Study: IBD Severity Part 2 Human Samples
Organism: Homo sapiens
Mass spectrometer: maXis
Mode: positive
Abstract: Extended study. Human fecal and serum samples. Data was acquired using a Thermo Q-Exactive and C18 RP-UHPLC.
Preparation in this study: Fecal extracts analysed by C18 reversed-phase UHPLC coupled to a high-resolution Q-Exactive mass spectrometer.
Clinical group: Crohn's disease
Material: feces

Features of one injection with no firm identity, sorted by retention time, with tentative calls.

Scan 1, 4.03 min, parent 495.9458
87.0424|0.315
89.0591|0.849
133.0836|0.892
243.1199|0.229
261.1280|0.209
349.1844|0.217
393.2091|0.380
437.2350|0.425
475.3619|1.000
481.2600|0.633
By mass alone: 89.0591 C4H9O2+, 87.0424 C4H7O2+. Commonly read as 89.0591 (polyethylene glycol unit), though other structures fit. No confident formula. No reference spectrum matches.

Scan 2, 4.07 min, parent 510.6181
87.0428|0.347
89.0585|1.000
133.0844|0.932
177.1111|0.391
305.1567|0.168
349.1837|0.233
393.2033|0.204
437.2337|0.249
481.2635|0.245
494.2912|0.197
By mass alone: 89.0585 C4H9O2+, 87.0428 C4H7O2+. Commonly read as 89.0585 (polyethylene glycol unit), though other structures fit. No confident formula. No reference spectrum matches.

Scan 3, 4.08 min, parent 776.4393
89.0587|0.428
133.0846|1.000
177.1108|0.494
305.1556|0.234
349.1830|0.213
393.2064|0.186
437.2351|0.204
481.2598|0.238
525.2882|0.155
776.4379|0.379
By mass alone: 89.0587 C4H9O2+. Commonly read as 89.0587 (polyethylene glycol unit), though other structures fit. No confident formula. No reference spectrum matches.

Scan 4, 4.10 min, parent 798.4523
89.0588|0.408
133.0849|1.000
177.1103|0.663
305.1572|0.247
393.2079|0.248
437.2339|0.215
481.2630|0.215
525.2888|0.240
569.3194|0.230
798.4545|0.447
By mass alone: 89.0588 C4H9O2+. Commonly read as 89.0588 (polyethylene glycol unit), though other structures fit. No confident formula. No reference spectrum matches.

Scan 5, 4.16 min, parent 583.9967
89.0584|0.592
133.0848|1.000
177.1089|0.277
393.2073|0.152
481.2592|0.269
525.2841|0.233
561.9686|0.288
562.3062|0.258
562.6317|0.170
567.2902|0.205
By mass alone: 89.0584 C4H9O2+. Commonly read as 89.0584 (polyethylene glycol unit), though other structures fit. No confident formula. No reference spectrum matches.

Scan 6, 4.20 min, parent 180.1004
79.0556|0.041
92.0500|0.032
93.0559|0.031
105.0538|0.109
106.0638|0.327 = C7H8N+ (C3H6O2 lost)
107.0707|0.124
120.0795|1.000 = C8H10N+ (C2H4O2 lost)
121.0857|0.369
134.0971|0.058
180.1014|0.032 = C10H14NO2+ precursor
Ion C10H14NO2+, likely [M+H]+ of C10H13NO2; structure open. Class: Pyridines and derivatives. Estimated probability 0.78.

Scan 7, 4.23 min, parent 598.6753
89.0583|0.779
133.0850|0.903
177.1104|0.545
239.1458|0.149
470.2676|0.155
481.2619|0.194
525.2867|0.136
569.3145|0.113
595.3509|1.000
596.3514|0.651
By mass alone: 89.0583 C4H9O2+. Commonly read as 89.0583 (polyethylene glycol unit), though other structures fit. No confident formula. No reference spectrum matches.

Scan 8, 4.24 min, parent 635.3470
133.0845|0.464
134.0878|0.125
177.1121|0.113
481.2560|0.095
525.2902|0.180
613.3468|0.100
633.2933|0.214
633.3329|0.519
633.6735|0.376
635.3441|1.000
No confident formula. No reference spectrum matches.

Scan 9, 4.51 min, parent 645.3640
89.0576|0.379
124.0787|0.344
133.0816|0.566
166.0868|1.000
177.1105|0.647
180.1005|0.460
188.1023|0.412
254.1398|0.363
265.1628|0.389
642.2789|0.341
By mass alone: 89.0576 C4H9O2+. Commonly read as 89.0576 (polyethylene glycol unit), though other structures fit. No confident formula. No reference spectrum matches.

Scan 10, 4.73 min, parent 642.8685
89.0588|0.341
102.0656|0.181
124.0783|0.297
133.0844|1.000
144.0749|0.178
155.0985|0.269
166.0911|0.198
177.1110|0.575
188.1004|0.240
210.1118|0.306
By mass alone: 89.0588 C4H9O2+. Commonly read as 89.0588 (polyethylene glycol unit), though other structures fit. No confident formula. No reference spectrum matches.

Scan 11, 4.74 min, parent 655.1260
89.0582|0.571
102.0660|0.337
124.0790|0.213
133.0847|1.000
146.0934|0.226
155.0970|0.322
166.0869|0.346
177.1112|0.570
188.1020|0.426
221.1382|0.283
By mass alone: 89.0582 C4H9O2+. Commonly read as 89.0582 (polyethylene glycol unit), though other structures fit. No confident formula. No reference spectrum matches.

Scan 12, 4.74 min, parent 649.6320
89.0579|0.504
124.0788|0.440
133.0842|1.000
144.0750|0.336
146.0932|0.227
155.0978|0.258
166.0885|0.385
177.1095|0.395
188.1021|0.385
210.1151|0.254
By mass alone: 89.0579 C4H9O2+. Commonly read as 89.0579 (polyethylene glycol unit), though other structures fit. No confident formula. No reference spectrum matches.

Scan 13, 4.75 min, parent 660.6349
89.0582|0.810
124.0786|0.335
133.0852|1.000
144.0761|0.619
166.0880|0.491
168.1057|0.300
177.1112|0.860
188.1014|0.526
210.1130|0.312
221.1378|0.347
By mass alone: 89.0582 C4H9O2+. Commonly read as 89.0582 (polyethylene glycol unit), though other structures fit. No confident formula. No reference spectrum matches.

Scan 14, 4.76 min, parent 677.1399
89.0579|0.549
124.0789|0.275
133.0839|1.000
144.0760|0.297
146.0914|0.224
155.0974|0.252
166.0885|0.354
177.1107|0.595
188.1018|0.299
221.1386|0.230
By mass alone: 89.0579 C4H9O2+. Commonly read as 89.0579 (polyethylene glycol unit), though other structures fit. No confident formula. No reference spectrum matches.

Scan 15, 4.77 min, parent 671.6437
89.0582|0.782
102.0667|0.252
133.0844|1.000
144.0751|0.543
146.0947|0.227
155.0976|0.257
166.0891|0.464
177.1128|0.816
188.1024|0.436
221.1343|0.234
By mass alone: 89.0582 C4H9O2+. Commonly read as 89.0582 (polyethylene glycol unit), though other structures fit. No confident formula. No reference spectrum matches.
